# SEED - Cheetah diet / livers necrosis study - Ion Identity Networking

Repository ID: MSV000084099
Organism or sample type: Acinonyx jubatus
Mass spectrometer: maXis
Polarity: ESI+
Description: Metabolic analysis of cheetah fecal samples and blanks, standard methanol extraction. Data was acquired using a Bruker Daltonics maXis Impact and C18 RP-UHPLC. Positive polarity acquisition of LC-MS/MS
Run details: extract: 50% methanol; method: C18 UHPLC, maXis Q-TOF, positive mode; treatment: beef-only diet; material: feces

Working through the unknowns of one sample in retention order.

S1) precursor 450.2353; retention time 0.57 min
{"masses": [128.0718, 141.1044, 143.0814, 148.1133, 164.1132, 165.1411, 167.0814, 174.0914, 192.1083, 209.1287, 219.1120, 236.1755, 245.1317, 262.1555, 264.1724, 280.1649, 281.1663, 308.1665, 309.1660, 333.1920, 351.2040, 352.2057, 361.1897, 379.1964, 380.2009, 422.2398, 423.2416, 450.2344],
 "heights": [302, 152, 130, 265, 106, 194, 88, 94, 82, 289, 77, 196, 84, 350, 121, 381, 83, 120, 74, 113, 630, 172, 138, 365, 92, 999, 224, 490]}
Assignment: Fragments with one fitting formula: 148.1133 C10H14N+, 143.0814 C6H11N2O2+, 128.0718 C6H10NO2+.

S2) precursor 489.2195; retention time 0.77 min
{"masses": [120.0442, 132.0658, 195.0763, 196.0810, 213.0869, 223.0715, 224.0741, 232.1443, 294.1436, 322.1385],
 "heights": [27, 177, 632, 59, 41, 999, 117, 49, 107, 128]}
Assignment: Candidate ion formulas, none certain: C20H33N4O10+ 0.10. Fragments with one fitting formula: 132.0658 C5H10NO3+.

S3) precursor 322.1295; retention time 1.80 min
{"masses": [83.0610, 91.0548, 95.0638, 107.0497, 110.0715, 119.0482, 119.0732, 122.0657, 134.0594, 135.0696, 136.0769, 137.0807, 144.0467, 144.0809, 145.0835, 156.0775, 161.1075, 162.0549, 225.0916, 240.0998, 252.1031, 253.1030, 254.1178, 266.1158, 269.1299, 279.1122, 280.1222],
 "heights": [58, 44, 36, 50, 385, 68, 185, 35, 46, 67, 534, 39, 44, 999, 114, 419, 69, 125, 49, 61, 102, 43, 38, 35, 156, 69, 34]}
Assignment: Fragments with one fitting formula: 161.1075 C10H13N2+, 156.0775 C6H10N3O2+, 144.0809 C10H10N+, 136.0769 C8H10NO+, 110.0715 C5H8N3+, 107.0497 C7H7O+, 83.0610 C4H7N2+.

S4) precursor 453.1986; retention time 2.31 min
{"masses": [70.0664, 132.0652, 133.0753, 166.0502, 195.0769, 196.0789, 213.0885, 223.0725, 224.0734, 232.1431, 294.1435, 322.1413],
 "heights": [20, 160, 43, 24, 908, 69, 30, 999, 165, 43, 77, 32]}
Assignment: Ion formula probably C20H29N4O8+.
Peak assignments: 132.0652 C5H10NO3+; 195.0769 C9H11N2O3+; 223.0725 C10H11N2O4+

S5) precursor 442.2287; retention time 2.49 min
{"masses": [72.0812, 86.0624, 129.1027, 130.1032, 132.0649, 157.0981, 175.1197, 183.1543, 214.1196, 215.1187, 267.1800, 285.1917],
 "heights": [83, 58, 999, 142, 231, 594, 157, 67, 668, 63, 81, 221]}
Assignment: Fragments with one fitting formula: 157.0981 C7H13N2O2+, 129.1027 C6H13N2O+, 72.0812 C4H10N+.

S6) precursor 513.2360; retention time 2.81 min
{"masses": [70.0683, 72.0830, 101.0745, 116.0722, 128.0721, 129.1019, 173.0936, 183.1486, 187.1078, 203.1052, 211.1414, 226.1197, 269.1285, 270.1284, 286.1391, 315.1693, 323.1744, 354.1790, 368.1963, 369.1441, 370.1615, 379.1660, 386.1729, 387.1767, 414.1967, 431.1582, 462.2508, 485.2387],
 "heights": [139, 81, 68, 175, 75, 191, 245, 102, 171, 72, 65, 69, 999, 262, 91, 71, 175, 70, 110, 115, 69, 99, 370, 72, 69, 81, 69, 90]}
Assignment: Unassigned.

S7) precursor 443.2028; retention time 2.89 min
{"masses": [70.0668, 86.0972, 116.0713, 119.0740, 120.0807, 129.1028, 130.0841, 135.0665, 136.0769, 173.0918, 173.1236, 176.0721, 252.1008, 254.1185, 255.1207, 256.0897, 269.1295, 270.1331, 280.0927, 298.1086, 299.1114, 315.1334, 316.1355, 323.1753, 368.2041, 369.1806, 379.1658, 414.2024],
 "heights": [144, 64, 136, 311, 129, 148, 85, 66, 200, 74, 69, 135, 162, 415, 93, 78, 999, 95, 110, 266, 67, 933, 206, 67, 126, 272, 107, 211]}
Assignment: Fragments with one fitting formula: 136.0769 C8H10NO+, 129.1028 C6H13N2O+, 120.0807 C8H10N+, 116.0713 C5H10NO2+, 86.0972 C5H12N+.

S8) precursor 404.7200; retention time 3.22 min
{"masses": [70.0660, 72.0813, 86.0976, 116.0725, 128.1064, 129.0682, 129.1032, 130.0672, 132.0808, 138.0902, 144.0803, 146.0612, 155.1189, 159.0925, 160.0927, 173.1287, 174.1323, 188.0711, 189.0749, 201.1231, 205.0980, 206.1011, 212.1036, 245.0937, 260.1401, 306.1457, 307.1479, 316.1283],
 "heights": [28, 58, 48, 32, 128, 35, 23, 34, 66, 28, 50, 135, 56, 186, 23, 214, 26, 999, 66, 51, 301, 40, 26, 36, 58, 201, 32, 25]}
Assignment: Fragments with one fitting formula: 159.0925 C10H11N2+, 155.1189 C8H15N2O+, 132.0808 C9H10N+, 72.0813 C4H10N+.

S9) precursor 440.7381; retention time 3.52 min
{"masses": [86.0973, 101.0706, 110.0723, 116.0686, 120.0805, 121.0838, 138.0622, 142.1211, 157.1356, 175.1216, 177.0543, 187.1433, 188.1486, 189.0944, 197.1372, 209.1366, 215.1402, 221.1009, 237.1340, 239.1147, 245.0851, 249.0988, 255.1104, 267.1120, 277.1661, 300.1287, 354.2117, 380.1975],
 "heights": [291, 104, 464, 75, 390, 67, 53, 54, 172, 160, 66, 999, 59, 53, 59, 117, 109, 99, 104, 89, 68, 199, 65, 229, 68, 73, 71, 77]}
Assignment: Fragments with one fitting formula: 120.0805 C8H10N+, 101.0706 C4H9N2O+, 86.0973 C5H12N+.

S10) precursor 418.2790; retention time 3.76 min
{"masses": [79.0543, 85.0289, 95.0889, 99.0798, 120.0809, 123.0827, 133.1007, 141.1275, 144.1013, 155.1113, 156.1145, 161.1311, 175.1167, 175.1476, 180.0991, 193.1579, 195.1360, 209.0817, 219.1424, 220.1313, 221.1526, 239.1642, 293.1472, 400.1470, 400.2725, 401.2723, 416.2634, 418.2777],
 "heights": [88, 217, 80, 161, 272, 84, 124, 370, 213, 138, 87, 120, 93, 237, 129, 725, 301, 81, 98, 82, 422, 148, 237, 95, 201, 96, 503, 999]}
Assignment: Fragments with one fitting formula: 120.0809 C8H10N+, 85.0289 C4H5O2+, 79.0543 C6H7+.

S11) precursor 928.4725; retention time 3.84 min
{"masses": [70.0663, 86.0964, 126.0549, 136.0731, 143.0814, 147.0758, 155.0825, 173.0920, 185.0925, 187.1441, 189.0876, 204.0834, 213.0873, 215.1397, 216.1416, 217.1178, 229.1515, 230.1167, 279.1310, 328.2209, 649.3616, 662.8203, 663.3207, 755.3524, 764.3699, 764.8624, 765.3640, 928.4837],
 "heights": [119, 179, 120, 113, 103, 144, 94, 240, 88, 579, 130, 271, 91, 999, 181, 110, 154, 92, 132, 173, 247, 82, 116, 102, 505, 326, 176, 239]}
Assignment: Fragments with one fitting formula: 173.0920 C7H13N2O3+, 155.0825 C7H11N2O2+, 143.0814 C6H11N2O2+, 86.0964 C5H12N+.

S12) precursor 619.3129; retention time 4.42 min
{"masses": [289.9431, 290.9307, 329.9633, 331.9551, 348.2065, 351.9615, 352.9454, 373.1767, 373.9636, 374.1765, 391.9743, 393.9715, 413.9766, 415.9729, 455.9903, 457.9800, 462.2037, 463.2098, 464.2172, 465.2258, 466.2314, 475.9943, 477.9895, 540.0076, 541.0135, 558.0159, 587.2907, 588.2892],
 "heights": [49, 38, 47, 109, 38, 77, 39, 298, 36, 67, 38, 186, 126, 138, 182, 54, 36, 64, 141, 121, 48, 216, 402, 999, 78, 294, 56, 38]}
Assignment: C34H43N4O7+; most likely C34H42N4O7 as [M+H]+. No structure assigned. Some main peaks are unassigned, so the spectrum may be mixed.

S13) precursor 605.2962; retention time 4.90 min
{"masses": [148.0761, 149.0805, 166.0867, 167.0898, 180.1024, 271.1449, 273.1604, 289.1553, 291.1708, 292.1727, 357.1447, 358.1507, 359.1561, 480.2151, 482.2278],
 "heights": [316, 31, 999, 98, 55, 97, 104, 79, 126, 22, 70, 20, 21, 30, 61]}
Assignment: C33H41N4O7+; most likely C33H40N4O7 as [M+H]+. No structure assigned. Likely class: Tetrapyrroles and derivatives.
Peak assignments: 148.0761 C9H10NO+; 166.0867 C9H12NO2+; 180.1024 C10H14NO2+; 271.1449 C16H19N2O2+; 273.1604 C16H21N2O2+; 289.1553 C16H21N2O3+; 291.1708 C16H23N2O3+; 357.1447 C19H21N2O5+

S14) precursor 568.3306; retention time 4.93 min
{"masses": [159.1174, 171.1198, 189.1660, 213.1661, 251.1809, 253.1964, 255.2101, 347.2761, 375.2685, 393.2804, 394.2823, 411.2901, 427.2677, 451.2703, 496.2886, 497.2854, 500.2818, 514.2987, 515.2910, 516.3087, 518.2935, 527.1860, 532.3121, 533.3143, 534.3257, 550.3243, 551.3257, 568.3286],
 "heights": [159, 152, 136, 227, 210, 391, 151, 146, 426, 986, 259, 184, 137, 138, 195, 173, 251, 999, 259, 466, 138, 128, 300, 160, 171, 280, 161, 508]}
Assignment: Neutral losses: 2 H2O to 532.3121, 3 H2O to 514.2987. Fragments with one fitting formula: 159.1174 C12H15+.

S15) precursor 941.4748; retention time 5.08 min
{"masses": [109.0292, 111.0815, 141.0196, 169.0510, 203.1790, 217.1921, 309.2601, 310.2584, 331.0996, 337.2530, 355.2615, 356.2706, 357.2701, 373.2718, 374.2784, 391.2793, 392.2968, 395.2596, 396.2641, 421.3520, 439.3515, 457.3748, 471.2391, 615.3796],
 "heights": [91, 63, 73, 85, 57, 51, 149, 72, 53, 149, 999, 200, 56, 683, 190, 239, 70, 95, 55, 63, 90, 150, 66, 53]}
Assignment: Ion formula C48H77O14S2+; adduct and structure open.

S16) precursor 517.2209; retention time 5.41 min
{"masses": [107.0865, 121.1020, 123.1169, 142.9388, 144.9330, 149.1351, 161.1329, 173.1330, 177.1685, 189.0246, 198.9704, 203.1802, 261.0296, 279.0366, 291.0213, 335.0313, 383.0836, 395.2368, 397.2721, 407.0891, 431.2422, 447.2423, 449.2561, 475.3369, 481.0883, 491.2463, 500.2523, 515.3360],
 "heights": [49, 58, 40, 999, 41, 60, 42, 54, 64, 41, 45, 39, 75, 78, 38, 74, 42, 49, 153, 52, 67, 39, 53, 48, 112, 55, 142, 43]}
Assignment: Fragments with one fitting formula: 173.1330 C13H17+, 121.1020 C9H13+.

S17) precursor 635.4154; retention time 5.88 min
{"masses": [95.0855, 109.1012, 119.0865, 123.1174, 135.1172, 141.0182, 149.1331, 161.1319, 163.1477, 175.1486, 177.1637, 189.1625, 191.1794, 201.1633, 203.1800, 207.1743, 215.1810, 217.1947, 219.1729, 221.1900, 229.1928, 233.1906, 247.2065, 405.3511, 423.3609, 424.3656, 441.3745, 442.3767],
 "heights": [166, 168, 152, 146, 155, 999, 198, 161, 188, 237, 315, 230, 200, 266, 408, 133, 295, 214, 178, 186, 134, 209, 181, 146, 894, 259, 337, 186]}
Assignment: C36H59O9+; most likely C36H58O9 as [M+H]+. No structure assigned.
Peak assignments: 95.0855 C7H11+; 109.1012 C8H13+; 119.0865 C9H11+; 123.1174 C9H15+; 135.1172 C10H15+; 141.0182 C6H5O4+; 149.1331 C11H17+; 175.1486 C13H19+; 177.1637 C13H21+; 191.1794 C14H23+; 203.1800 C15H23+; 207.1743 C14H23O+; 215.1810 C16H23+; 221.1900 C15H25O+; 233.1906 C16H25O+; 247.2065 C17H27O+; 441.3745 C30H49O2+ loss of C6H10O7
Ranked candidates for C36H58O9 [M+H]+: soyasapogenol B 3-O-beta-glucuronide, CC1(C)CC(O)C2(C)CCC3(C)C(=CCC4C5(C)CCC(OC6OC(C(=O)O)C(O)C(O)C6O)C(C)(CO)C5CCC43C)C2C1 (0.17); none of these (0.83)

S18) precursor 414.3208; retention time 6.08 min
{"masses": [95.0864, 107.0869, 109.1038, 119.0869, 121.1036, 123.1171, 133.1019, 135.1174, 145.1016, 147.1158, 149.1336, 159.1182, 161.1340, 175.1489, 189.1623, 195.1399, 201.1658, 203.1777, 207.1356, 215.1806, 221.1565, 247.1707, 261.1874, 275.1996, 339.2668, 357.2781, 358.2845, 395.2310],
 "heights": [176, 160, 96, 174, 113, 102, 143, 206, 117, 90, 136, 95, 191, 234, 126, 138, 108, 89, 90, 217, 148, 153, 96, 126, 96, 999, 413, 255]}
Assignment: Ion formula C23H44NO5+; adduct and structure open. A better scan would help confirm this.

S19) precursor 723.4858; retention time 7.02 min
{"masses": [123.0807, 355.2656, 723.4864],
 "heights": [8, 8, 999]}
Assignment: Ion formula probably C35H72NaO13+. This ion alone may not settle the call.
Peak assignments: 123.0807 C8H11O+; 355.2656 C24H35O2+; 723.4864 C35H72NaO13+ precursor

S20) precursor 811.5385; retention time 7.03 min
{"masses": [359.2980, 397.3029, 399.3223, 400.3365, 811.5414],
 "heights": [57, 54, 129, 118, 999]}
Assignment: Ion formula probably C39H80NaO15+. This ion alone may not settle the call.
